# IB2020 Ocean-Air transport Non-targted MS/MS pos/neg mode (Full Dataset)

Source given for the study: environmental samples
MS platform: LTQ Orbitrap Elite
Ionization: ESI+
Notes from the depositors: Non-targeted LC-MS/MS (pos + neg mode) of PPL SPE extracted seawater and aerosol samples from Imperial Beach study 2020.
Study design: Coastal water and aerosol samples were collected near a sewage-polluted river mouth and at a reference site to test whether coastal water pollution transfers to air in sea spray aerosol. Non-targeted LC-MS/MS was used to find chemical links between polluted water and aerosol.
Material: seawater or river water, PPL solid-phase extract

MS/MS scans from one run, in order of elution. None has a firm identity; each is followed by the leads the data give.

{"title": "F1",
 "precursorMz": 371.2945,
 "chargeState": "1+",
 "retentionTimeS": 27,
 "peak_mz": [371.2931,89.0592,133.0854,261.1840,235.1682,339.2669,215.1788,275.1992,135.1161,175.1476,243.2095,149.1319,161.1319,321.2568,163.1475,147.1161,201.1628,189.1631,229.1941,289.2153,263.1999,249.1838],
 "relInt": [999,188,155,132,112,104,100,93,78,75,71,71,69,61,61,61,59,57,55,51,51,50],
 "ann": ["precursor","","","C17H25O2+","C15H23O2+","C24H35O+ (CH4O lost)","C16H23+","C18H27O2+ (C7H12 lost)","C10H15+","C13H19+","C18H27+","C11H17+","C12H17+","C24H33+ (CH6O2 lost)","C12H19+","C11H15+","C15H21+","C14H21+","C17H25+","C19H29O2+ (C6H10 lost)","C17H27O2+","C16H25O2+"]}
Call: [M+H-2H2O]+ of C25H42O4; probably Methyl Deoxycholate, COC(=O)CCC(C)C1CCC2C3CCC4CC(O)CCC4(C)C3CC(O)C12C or a near isomer. Likely class: Steroids and steroid derivatives. (p = 0.74).
Possible structures for C25H42O4 [M+H-2H2O]+ (probability): Methyl Deoxycholate, COC(=O)CCC(C)C1CCC2C3CCC4CC(O)CCC4(C)C3CC(O)C12C, p=12% | COC(=O)CCC(C)C1CCC2C3C(O)CC4CC(O)CCC4(C)C3CCC12C, p=4% | other, p=84%

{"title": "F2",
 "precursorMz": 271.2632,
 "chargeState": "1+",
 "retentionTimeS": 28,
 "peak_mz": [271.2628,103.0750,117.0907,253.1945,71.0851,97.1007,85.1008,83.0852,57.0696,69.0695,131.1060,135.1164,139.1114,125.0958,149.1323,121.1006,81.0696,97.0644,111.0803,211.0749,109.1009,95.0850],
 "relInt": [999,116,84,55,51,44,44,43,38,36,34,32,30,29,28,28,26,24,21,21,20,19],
 "ann": ["precursor","C5H11O2+","C6H13O2+","","C5H11+","C7H13+","C6H13+","C6H11+","C4H9+","C5H9+","C7H15O2+","C10H15+","C9H15O+","C8H13O+","C11H17+","C9H13+","C6H9+","C6H9O+","C7H11O+","","C8H13+","C7H11+"]}
Call: Likely formula C17H34O2 ([M+H]+, ion C17H35O2+). (p = 0.98).
Possible structures for C17H34O2 [M+H]+ (probability): Methyl hexadecanoate, CCCCCCCCCCCCCCCC(=O)OC, p=13% | other, p=87%

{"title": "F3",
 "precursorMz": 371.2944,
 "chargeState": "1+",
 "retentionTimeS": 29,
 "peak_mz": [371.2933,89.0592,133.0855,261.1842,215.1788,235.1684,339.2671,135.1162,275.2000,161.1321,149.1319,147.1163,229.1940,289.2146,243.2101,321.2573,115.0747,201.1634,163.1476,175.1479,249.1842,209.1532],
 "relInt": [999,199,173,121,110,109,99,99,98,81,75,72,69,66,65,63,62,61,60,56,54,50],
 "ann": ["precursor","","","C17H25O2+","C16H23+","C15H23O2+","C24H35O+ (CH4O lost)","C10H15+","C18H27O2+ (C7H12 lost)","C12H17+","C11H17+","C11H15+","C17H25+","C19H29O2+ (C6H10 lost)","C18H27+","","C6H11O2+","C15H21+","C12H19+","C13H19+","C16H25O2+","C13H21O2+"]}
Call: [M+H-2H2O]+ of C25H42O4; probably Methyl Deoxycholate, COC(=O)CCC(C)C1CCC2C3CCC4CC(O)CCC4(C)C3CC(O)C12C or a near isomer. (p = 0.74).
Possible structures for C25H42O4 [M+H-2H2O]+ (probability): Methyl Deoxycholate, COC(=O)CCC(C)C1CCC2C3CCC4CC(O)CCC4(C)C3CC(O)C12C, p=12% | COC(=O)CCC(C)C1CCC2C3C(O)CC4CC(O)CCC4(C)C3CCC12C, p=4% | other, p=84%

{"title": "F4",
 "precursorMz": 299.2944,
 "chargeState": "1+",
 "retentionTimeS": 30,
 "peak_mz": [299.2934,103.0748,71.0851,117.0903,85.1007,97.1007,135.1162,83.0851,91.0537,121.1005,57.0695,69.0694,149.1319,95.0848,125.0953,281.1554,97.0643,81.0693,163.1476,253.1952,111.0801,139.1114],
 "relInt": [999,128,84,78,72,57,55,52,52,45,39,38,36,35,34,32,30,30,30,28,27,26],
 "ann": ["precursor","C5H11O2+","C5H11+","C6H13O2+","C6H13+","C7H13+","C10H15+","C6H11+","","C9H13+","C4H9+","C5H9+","C11H17+","C7H11+","C8H13O+","","C6H9O+","C6H9+","C12H19+","","C7H11O+","C9H15O+"]}
Call: Tentatively Methyl stearate, CCCCCCCCCCCCCCCCCC(=O)OC or a related isomer (C19H38O2, [M+H]+). Likely class: Fatty Acyls. (p = 0.51).
Possible structures for C19H38O2 [M+H]+ (probability): Methyl stearate, CCCCCCCCCCCCCCCCCC(=O)OC, p=26% | other, p=74%

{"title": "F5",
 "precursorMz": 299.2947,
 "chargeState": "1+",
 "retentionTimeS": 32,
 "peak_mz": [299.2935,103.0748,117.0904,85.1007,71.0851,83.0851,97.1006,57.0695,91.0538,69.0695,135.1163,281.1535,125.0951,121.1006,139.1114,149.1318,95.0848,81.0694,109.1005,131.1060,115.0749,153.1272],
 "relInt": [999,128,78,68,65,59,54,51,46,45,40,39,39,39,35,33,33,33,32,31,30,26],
 "ann": ["precursor","C5H11O2+","C6H13O2+","C6H13+","C5H11+","C6H11+","C7H13+","C4H9+","","C5H9+","C10H15+","","C8H13O+","C9H13+","C9H15O+","C11H17+","C7H11+","C6H9+","C8H13+","C7H15O2+","C6H11O2+","C10H17O+"]}
Call: Tentatively Methyl stearate, CCCCCCCCCCCCCCCCCC(=O)OC or a related isomer (C19H38O2, [M+H]+). (p = 0.51).
Possible structures for C19H38O2 [M+H]+ (probability): Methyl stearate, CCCCCCCCCCCCCCCCCC(=O)OC, p=27% | other, p=73%

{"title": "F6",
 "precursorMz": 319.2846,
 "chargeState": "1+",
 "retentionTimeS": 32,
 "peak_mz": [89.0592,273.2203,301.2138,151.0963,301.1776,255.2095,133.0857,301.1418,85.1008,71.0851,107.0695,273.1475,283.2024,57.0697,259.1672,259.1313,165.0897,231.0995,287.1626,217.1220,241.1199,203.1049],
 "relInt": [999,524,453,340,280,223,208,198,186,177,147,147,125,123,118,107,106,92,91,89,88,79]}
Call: [M+H]+ of C18H38O4; probably Triethylene Glycol Monododecyl Ether, CCCCCCCCCCCCOCCOCCOCCO or a near isomer.

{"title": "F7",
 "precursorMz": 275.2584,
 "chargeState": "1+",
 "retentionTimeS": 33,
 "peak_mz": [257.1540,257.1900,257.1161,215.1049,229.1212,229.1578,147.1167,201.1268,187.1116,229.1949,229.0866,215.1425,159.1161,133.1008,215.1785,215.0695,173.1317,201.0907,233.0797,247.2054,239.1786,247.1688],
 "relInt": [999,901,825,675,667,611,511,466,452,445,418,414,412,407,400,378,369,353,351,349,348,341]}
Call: Best ion formula, uncertain: C16H35O3+. The call may need more than this one scan.

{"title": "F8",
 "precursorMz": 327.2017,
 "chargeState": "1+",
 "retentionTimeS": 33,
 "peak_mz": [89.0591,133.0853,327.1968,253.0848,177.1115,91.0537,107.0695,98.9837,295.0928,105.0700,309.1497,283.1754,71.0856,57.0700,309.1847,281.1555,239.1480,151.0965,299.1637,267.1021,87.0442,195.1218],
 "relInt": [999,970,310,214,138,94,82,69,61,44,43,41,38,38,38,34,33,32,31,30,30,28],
 "ann": ["C4H9O2+","C6H13O3+","precursor","","C8H17O4+","C7H7+","C4H11O3+","","","C8H9+","","","","","","","","","","","",""]}
Call: [M+H]+ of C14H30O8; probably heptaethylene glycol, OCCOCCOCCOCCOCCOCCOCCO or a near isomer. (p = 0.82).
Possible structures for C14H30O8 [M+H]+ (probability): heptaethylene glycol, OCCOCCOCCOCCOCCOCCOCCO, p=44% | other, p=56%

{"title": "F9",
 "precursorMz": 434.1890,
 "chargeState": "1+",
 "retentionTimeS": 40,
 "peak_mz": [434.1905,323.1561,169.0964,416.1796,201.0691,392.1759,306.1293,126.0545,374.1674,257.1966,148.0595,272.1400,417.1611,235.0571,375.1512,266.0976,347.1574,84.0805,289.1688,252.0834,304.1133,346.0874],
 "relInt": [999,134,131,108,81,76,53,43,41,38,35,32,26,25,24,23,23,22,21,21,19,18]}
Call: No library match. No confident formula. Neutral losses: NH3 to 417.1611, C2H2O to 392.1759. Fragments with one fitting formula: 169.0964 C8H13N2O2+, 148.0595 C5H10NO4+, 126.0545 C6H8NO2+, 84.0805 C5H10N+. Commonly read as 84.0805 (lysine or pipecolate immonium), though other structures fit.

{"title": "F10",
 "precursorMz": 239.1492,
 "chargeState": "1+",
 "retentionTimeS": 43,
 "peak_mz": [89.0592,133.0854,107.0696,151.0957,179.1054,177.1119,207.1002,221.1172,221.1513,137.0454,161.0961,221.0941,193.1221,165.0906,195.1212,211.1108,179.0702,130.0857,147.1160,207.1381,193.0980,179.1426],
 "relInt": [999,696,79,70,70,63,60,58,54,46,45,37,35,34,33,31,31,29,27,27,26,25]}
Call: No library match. Ranked ion formulas (unconfirmed): C10H23O6+ (46% of fragment height). If right, neutral C10H22O6, [M+H]+. If C10H23O6+: fragment formulas: 177.1119 C8H17O4+, 151.0957 C6H15O4+, 133.0854 C6H13O3+, 107.0696 C4H11O3+, 89.0592 C4H9O2+.

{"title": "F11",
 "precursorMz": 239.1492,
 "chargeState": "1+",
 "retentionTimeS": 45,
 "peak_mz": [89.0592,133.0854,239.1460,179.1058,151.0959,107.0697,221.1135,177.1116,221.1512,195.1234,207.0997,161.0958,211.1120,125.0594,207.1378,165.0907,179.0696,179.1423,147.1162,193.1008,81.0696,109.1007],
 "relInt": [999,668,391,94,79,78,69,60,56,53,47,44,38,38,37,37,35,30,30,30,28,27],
 "ann": ["C4H9O2+","C6H13O3+","precursor","","C6H15O4+ (C4H8O2 lost)","C4H11O3+","","C8H17O4+ (C2H6O2 lost)","","","","","","","","","","","","","",""]}
Call: [M+H]+ of C10H22O6; best candidate, uncertain: pentaethylene glycol, OCCOCCOCCOCCOCCO. Likely class: Organooxygen compounds. (p = 0.59).
Possible structures for C10H22O6 [M+H]+ (probability): pentaethylene glycol, OCCOCCOCCOCCOCCO, p=59% | other, p=41%

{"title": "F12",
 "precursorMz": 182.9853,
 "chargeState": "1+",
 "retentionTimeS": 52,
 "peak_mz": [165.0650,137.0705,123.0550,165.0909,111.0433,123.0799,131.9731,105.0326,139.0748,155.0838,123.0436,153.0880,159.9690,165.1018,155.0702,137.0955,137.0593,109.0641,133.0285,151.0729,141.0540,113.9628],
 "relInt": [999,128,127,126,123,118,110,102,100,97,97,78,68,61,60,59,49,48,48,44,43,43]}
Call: Likely iron adduct ion: FeC5H7N2O2+. This scan alone may not settle the call. (p = 0.89)

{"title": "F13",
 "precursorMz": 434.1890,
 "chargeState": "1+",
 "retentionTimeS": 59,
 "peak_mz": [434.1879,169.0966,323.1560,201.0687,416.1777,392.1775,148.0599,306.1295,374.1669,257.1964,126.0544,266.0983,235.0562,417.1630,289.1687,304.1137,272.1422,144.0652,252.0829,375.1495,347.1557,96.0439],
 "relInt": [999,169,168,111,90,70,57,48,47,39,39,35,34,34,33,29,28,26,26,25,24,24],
 "ann": ["precursor","C8H13N2O2+","C12H27N4O2S2+","","C17H30N5O3S2+ (H2O lost)","C15H30N5O3S2+ (C2H2O lost)","C5H10NO4+","C12H24N3O2S2+","C15H28N5O2S2+ (C2H4O2 lost)","C12H25N4O2+","C6H8NO2+","C9H20N3O2S2+","","","C12H25N4O2S+","C12H22N3O2S2+","C12H22N3O2S+","C6H10NO3+","","C15H27N4O3S2+ (C2H5NO lost)","C14H27N4O2S2+ (C3H5NO2 lost)","C5H6NO+"]}
Call: Likely formula C17H31N5O4S2 ([M+H]+, ion C17H32N5O4S2+). This scan alone may not settle the call. (p = 0.81)

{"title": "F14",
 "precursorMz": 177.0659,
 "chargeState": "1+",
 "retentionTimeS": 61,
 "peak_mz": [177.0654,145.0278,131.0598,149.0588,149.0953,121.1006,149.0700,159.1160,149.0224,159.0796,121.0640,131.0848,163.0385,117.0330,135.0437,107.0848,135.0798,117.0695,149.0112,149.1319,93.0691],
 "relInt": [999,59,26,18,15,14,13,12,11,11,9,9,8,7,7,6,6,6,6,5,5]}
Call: Likely formula C9H8N2O2 ([M+H]+, ion C9H9N2O2+).

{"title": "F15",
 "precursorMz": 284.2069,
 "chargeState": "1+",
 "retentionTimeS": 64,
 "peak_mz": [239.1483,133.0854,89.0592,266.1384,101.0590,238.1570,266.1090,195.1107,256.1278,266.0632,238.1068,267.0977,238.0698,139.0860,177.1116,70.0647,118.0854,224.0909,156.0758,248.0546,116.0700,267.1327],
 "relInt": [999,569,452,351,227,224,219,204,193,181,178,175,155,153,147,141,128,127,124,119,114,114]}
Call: Ion formula C12H30NO6+; adduct and structure open. This scan alone may not settle the call.

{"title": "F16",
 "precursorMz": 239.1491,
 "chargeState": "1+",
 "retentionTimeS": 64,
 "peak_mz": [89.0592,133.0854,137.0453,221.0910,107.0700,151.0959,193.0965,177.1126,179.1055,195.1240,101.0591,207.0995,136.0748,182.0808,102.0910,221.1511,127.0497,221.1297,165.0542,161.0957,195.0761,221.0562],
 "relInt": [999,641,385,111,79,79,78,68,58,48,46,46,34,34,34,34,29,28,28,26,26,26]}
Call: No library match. No confident formula. Fragments with one fitting formula: 151.0959 C6H15O4+, 137.0453 C5H5N4O+, 133.0854 C6H13O3+, 107.0700 C4H11O3+, 89.0592 C4H9O2+. Commonly read as 133.0854 (polyethylene glycol unit), 89.0592 (polyethylene glycol unit), though other structures fit.

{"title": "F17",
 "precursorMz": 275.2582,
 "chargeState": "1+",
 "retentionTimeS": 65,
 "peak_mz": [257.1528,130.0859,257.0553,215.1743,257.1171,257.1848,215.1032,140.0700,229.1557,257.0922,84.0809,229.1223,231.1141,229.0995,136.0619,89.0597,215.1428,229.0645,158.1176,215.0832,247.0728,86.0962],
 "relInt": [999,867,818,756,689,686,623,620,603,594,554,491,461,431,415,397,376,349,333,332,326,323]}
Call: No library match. No confident formula. Fragments with one fitting formula: 89.0597 C4H9O2+. Commonly read as 89.0597 (polyethylene glycol unit), though other structures fit.

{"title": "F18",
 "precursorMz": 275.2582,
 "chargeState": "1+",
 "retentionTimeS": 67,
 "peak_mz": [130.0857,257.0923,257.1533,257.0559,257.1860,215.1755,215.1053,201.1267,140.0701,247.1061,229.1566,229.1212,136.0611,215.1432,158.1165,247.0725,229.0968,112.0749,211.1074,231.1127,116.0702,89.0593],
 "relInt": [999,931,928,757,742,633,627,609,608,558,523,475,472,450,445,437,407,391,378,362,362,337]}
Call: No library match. No confident formula. Fragments with one fitting formula: 89.0593 C4H9O2+. Commonly read as 89.0593 (polyethylene glycol unit), though other structures fit.

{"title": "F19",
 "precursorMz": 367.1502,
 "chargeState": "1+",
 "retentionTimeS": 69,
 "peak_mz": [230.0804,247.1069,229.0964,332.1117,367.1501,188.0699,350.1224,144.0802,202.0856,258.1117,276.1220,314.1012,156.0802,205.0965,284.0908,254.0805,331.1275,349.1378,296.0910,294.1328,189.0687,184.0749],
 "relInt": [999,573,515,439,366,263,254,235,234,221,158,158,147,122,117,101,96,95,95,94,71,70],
 "ann": ["C13H12NO3+","C13H15N2O3+","C13H13N2O2+","C17H18NO6+ (H2O + NH3 lost)","precursor","C11H10NO2+","C17H20NO7+ (NH3 lost)","C10H10N+","C12H12NO2+","C15H16NO3+","C15H18NO4+ (C2H5NO3 lost)","C17H16NO5+ (2 H2O + NH3 lost)","C11H10N+","C11H13N2O2+","C16H14NO4+ (CH9NO3 lost)","C15H12NO3+","C17H19N2O5+ (2 H2O lost)","C17H21N2O6+ (H2O lost)","C17H14NO4+ (H9NO3 lost)","C15H20NO5+ (C2H3NO2 lost)","C15H9+","C12H10NO+"]}
Call: [M+H]+ of C17H22N2O7; probably 1-beta-D-Glucopyranosyl-L-tryptophan, NC(Cc1cn(C2OC(CO)C(O)C(O)C2O)c2ccccc12)C(=O)O or a near isomer. (p = 0.74).
Possible structures for C17H22N2O7 [M+H]+ (probability): Tryptophan 2-C-mannoside, NC(Cc1c(C2OC(CO)C(O)C(O)C2O)[nH]c2ccccc12)C(=O)O, p=30% | O=C(O)C1Cc2c([nH]c3ccccc23)C(C(O)C(O)C(O)C(O)CO)N1, p=12% | 1-beta-D-Glucopyranosyl-L-tryptophan, NC(Cc1cn(C2OC(CO)C(O)C(O)C2O)c2ccccc12)C(=O)O, p=10% | other, p=48%

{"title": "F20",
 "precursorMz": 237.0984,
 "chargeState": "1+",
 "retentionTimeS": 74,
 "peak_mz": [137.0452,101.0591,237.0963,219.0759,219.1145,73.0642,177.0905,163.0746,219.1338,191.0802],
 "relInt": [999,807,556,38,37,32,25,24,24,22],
 "ann": ["C5H5N4O+ (*n1cnc2c(=O)nc[nH]c21)","C5H9O2+ (*C1CCC(CO)O1)","precursor","","","","","","",""]}
Call: [M+H]+ of C10H12N4O3, probably Didanosine, O=c1nc[nH]c2c1ncn2C1CCC(CO)O1. Likely class: Purine nucleosides. (p = 0.72).
Possible structures for C10H12N4O3 [M+H]+ (probability): Didanosine, O=c1nc[nH]c2c1ncn2C1CCC(CO)O1, p=72% | CC1OC(n2ncc3c(=O)[nH]cnc32)CC1O, p=5% | O=c1[nH]ncc2c1ncn2C1CCC(CO)O1, p=3% | other, p=20%

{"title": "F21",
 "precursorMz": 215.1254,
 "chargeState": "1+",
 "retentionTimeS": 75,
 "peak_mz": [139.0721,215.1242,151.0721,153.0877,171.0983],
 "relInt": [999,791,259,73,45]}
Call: Tentatively 2-N,4-N-bis(methoxymethyl)-1,3,5-triazine-2,4,6-triamine, COCNc1nc(N)nc(NCOC)n1 or a related isomer (C7H14N6O2, [M+H]+). (p = 0.51).
Possible structures for C7H14N6O2 [M+H]+ (probability): 2-N,2-N-bis(methoxymethyl)-1,3,5-triazine-2,4,6-triamine, COCN(COC)c1nc(N)nc(N)n1, p=30% | 2-N,4-N-bis(methoxymethyl)-1,3,5-triazine-2,4,6-triamine, COCNc1nc(N)nc(NCOC)n1, p=30% | other, p=40%

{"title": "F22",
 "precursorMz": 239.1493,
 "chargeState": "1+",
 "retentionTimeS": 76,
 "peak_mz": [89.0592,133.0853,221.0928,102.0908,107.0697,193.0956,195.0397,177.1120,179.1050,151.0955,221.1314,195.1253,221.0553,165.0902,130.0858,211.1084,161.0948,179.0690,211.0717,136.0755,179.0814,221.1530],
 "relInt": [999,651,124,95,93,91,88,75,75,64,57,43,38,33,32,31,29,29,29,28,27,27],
 "ann": ["C4H9O2+","C6H13O3+","","","C4H11O3+","","","C8H17O4+ (C2H6O2 lost)","","C6H15O4+ (C4H8O2 lost)","","","","","","","","","","","",""]}
Call: Likely formula C10H22O6 ([M+H]+, ion C10H23O6+). (p = 0.83).
Possible structures for C10H22O6 [M+H]+ (probability): pentaethylene glycol, OCCOCCOCCOCCOCCO, p=42% | other, p=58%
